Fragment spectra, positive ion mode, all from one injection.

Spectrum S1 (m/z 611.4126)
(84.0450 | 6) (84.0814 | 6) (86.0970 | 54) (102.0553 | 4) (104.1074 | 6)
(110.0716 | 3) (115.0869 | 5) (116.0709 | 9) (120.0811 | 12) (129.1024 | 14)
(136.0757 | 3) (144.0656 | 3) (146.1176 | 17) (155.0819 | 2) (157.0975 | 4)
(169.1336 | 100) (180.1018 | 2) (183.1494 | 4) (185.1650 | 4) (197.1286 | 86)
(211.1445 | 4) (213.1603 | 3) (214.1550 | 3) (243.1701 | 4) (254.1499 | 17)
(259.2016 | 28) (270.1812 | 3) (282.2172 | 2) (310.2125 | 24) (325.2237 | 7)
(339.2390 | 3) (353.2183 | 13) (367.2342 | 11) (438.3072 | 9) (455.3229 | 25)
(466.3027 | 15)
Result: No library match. Formula candidates: C30H55N6O7+ (97% of fragment height). By mass alone: 169.1336 C9H17N2O+, 146.1176 C7H16NO2+, 129.1024 C6H13N2O+, 116.0709 C5H10NO2+, 104.1074 C5H14NO+, 86.0970 C5H12N+, 84.0814 C5H10N+. Retention 385 s.

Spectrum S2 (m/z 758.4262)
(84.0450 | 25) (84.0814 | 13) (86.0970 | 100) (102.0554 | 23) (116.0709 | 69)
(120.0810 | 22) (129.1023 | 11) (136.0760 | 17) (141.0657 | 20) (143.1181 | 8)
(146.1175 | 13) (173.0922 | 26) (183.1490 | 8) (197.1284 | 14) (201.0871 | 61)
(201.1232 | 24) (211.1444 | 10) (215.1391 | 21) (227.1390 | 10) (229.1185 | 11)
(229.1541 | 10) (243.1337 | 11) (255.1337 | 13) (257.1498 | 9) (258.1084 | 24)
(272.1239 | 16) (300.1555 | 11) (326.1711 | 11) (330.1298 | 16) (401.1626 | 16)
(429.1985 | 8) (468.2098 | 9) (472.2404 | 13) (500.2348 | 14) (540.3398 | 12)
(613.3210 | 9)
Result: Tentative composition C34H60N7O12+. (p = 0.68). Retention 386 s.
Peaks:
m/z 84.0450 C4H6NO+
m/z 84.0814 C5H10N+
m/z 86.0970 C5H12N+
m/z 102.0554 C4H8NO2+
m/z 116.0709 C5H10NO2+
m/z 129.1023 C6H13N2O+
m/z 136.0760 C8H10NO+
m/z 141.0657 C6H9N2O2+
m/z 143.1181 C7H15N2O+
m/z 146.1175 C7H16NO2+
m/z 173.0922 C7H13N2O3+
m/z 183.1490 C10H19N2O+
m/z 197.1284 C10H17N2O2+
m/z 201.0871 C8H13N2O4+
m/z 201.1232 C9H17N2O3+
m/z 211.1444 C11H19N2O2+
m/z 215.1391 C10H19N2O3+
m/z 227.1390 C11H19N2O3+
m/z 229.1185 C10H17N2O4+
m/z 243.1337 C11H19N2O4+
m/z 255.1337 C12H19N2O4+
m/z 257.1498 C12H21N2O4+
m/z 258.1084 C10H16N3O5+
m/z 272.1239 C11H18N3O5+
m/z 300.1555 C13H22N3O5+
m/z 326.1711 C15H24N3O5+
m/z 330.1298 C13H20N3O7+
m/z 468.2098 C20H30N5O8+
m/z 500.2348 C21H34N5O9+

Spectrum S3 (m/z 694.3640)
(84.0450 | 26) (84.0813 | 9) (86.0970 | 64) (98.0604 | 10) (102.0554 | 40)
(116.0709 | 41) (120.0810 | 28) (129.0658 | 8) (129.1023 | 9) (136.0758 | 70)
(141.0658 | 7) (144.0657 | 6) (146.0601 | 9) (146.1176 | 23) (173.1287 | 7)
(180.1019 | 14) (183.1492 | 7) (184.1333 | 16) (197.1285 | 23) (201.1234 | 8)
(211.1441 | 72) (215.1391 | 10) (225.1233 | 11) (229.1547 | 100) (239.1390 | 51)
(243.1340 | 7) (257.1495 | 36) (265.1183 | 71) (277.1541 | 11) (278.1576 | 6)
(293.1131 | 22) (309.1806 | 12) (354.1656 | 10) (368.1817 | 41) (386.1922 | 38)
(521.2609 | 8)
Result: Ion C33H52N5O11+, likely [M+H]+ of C33H51N5O11; structure open. (p = 0.82). Retention 387 s.
Peaks:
m/z 84.0450 C4H6NO+
m/z 84.0813 C5H10N+
m/z 86.0970 C5H12N+
m/z 98.0604 C5H8NO+
m/z 102.0554 C4H8NO2+
m/z 116.0709 C5H10NO2+
m/z 129.0658 C5H9N2O2+
m/z 129.1023 C6H13N2O+
m/z 136.0758 C8H10NO+
m/z 141.0658 C6H9N2O2+
m/z 144.0657 C6H10NO3+
m/z 146.0601 C9H8NO+
m/z 146.1176 C7H16NO2+
m/z 173.1287 C8H17N2O2+
m/z 180.1019 C10H14NO2+
m/z 183.1492 C10H19N2O+
m/z 184.1333 C10H18NO2+
m/z 197.1285 C10H17N2O2+
m/z 201.1234 C9H17N2O3+
m/z 211.1441 C11H19N2O2+
m/z 215.1391 C10H19N2O3+
m/z 225.1233 C11H17N2O3+
m/z 229.1547 C11H21N2O3+
m/z 239.1390 C12H19N2O3+
m/z 243.1340 C11H19N2O4+
m/z 257.1495 C12H21N2O4+
m/z 265.1183 C13H17N2O4+
m/z 293.1131 C14H17N2O5+
m/z 309.1806 C16H25N2O4+
m/z 354.1656 C16H24N3O6+
m/z 368.1817 C17H26N3O6+
m/z 386.1922 C17H28N3O7+
m/z 521.2609 C25H37N4O8+

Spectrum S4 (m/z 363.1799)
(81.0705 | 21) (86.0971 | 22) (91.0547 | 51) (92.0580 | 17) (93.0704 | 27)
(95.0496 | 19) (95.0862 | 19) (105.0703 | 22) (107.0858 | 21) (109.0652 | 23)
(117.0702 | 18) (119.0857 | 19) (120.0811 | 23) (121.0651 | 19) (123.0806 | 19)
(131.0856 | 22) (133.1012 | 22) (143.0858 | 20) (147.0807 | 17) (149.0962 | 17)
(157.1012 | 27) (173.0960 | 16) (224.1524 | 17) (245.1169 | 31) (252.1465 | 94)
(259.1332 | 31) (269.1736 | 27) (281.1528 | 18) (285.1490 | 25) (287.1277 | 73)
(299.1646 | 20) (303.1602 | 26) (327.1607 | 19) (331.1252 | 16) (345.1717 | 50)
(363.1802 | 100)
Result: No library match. No formula scored well. Precursor loses C2H4O2 to 303.1602, CH2O2 + H2O to 299.1646. By mass alone: 157.1012 C12H13+, 149.0962 C10H13O+, 143.0858 C11H11+, 133.1012 C10H13+, 131.0856 C10H11+, 123.0806 C8H11O+, 121.0651 C8H9O+, 119.0857 C9H11+, 117.0702 C9H9+, 109.0652 C7H9O+, 107.0858 C8H11+, 105.0703 C8H9+, 95.0862 C7H11+, 95.0496 C6H7O+, 93.0704 C7H9+, 91.0547 C7H7+, 86.0971 C5H12N+, 81.0705 C6H9+. Retention 388 s.

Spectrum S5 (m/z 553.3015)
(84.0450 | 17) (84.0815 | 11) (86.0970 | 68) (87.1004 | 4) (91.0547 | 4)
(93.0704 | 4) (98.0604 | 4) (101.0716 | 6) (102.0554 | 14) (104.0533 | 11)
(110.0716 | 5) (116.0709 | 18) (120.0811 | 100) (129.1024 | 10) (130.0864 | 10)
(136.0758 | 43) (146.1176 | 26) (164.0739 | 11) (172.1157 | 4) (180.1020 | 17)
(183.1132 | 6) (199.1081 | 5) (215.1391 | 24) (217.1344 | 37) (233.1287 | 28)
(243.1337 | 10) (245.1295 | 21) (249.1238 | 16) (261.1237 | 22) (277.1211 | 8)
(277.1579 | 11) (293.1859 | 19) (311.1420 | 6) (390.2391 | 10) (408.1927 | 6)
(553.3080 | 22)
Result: Tentative composition C30H41N4O6+. (p = 0.56). Retention 388 s.
Peaks:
m/z 84.0450 C4H6NO+
m/z 84.0815 C5H10N+
m/z 86.0970 C5H12N+
m/z 91.0547 C7H7+
m/z 93.0704 C7H9+
m/z 98.0604 C5H8NO+
m/z 101.0716 C4H9N2O+
m/z 102.0554 C4H8NO2+
m/z 110.0716 C5H8N3+
m/z 116.0709 C5H10NO2+
m/z 129.1024 C6H13N2O+
m/z 130.0864 C6H12NO2+
m/z 136.0758 C8H10NO+
m/z 146.1176 C7H16NO2+
m/z 180.1020 C10H14NO2+
m/z 183.1132 C9H15N2O2+
m/z 199.1081 C9H15N2O3+
m/z 215.1391 C10H19N2O3+
m/z 217.1344 C13H17N2O+
m/z 233.1287 C13H17N2O2+
m/z 243.1337 C11H19N2O4+
m/z 245.1295 C14H17N2O2+
m/z 249.1238 C13H17N2O3+
m/z 261.1237 C14H17N2O3+
m/z 277.1579 C18H19N3+•
m/z 293.1859 C16H25N2O3+
m/z 390.2391 C21H32N3O4+
m/z 408.1927 C23H26N3O4+
m/z 553.3080 C30H41N4O6+ (precursor)

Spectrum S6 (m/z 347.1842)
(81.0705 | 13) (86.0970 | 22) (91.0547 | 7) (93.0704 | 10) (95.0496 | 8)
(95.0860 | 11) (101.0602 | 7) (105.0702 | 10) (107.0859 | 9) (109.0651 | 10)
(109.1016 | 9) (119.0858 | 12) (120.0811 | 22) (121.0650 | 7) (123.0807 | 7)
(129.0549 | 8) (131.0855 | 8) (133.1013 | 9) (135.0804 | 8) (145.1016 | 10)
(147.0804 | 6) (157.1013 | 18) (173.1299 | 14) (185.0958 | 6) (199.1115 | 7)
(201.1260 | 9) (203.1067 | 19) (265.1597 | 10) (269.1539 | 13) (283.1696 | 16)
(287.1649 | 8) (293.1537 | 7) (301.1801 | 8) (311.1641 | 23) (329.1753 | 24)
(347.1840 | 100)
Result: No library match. No formula scored well. Precursor loses H2O to 329.1753, 2 H2O to 311.1641, CH2O2 + H2O to 283.1696, C6H10O4 to 201.1260. By mass alone: 157.1013 C12H13+, 147.0804 C10H11O+, 145.1016 C11H13+, 135.0804 C9H11O+, 133.1013 C10H13+, 131.0855 C10H11+, 129.0549 C6H9O3+, 123.0807 C8H11O+, 121.0650 C8H9O+, 119.0858 C9H11+, 109.1016 C8H13+, 109.0651 C7H9O+, 107.0859 C8H11+, 105.0702 C8H9+, 101.0602 C5H9O2+, 95.0860 C7H11+, 95.0496 C6H7O+, 93.0704 C7H9+, 91.0547 C7H7+, 86.0970 C5H12N+, 81.0705 C6H9+. Retention 388 s.

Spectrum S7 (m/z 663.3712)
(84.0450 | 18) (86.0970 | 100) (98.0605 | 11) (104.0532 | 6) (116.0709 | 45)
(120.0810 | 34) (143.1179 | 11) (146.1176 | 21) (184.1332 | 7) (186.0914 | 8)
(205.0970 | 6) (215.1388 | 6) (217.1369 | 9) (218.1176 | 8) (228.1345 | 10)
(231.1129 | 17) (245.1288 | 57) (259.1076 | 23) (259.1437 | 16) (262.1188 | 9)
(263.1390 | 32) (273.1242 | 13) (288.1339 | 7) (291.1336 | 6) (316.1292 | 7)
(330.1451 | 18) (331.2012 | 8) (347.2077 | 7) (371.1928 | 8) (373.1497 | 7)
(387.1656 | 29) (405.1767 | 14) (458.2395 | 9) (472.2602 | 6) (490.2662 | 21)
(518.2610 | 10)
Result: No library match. Formula candidates: C32H51N6O9+ (100% of fragment height). By mass alone: 146.1176 C7H16NO2+, 143.1179 C7H15N2O+, 116.0709 C5H10NO2+, 98.0605 C5H8NO+, 86.0970 C5H12N+, 84.0450 C4H6NO+. Retention 389 s.

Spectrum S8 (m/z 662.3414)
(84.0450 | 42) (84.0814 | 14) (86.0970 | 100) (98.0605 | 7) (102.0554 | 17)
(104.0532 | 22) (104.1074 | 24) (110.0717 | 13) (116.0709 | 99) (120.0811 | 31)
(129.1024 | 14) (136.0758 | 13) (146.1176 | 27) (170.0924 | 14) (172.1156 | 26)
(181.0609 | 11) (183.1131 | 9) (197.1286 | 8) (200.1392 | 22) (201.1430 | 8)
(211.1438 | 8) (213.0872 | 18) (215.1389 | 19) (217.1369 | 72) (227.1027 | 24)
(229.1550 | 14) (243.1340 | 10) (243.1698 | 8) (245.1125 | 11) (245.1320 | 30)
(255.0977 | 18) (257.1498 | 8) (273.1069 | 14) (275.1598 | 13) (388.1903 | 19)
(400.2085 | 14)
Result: Ion C29H52N5O10S+, likely [M+H]+ of C29H51N5O10S; structure open. (p = 0.76). Retention 391 s.
Peaks:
m/z 84.0450 C4H6NO+
m/z 84.0814 C5H10N+
m/z 86.0970 C5H12N+
m/z 98.0605 C5H8NO+
m/z 102.0554 C4H8NO2+
m/z 104.0532 C4H10NS+
m/z 104.1074 C5H14NO+
m/z 110.0717 C5H8N3+
m/z 116.0709 C5H10NO2+
m/z 129.1024 C6H13N2O+
m/z 136.0758 C8H10NO+
m/z 146.1176 C7H16NO2+
m/z 170.0924 C7H12N3O2+
m/z 172.1156 C9H18NS+
m/z 181.0609 C8H9N2O3+
m/z 183.1131 C9H15N2O2+
m/z 197.1286 C10H17N2O2+
m/z 200.1392 C9H18N3O2+
m/z 211.1438 C11H19N2O2+
m/z 213.0872 C9H13N2O4+
m/z 215.1389 C10H19N2O3+
m/z 217.1369 C10H21N2OS+
m/z 227.1027 C10H15N2O4+
m/z 229.1550 C11H21N2O3+
m/z 243.1340 C11H19N2O4+
m/z 243.1698 C12H23N2O3+
m/z 245.1125 C8H15N5O4+•
m/z 255.0977 C11H15N2O5+
m/z 257.1498 C12H21N2O4+
m/z 275.1598 C12H23N2O5+
m/z 388.1903 C17H30N3O5S+
m/z 400.2085 C18H30N3O7+

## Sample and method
Species named by the depositors: Lingulodinium
MS platform: Q Exactive
This injection: material: seawater dissolved organic matter (PPL extracted); setting: coastal pier, red tide bloom; method: positive mode
Project: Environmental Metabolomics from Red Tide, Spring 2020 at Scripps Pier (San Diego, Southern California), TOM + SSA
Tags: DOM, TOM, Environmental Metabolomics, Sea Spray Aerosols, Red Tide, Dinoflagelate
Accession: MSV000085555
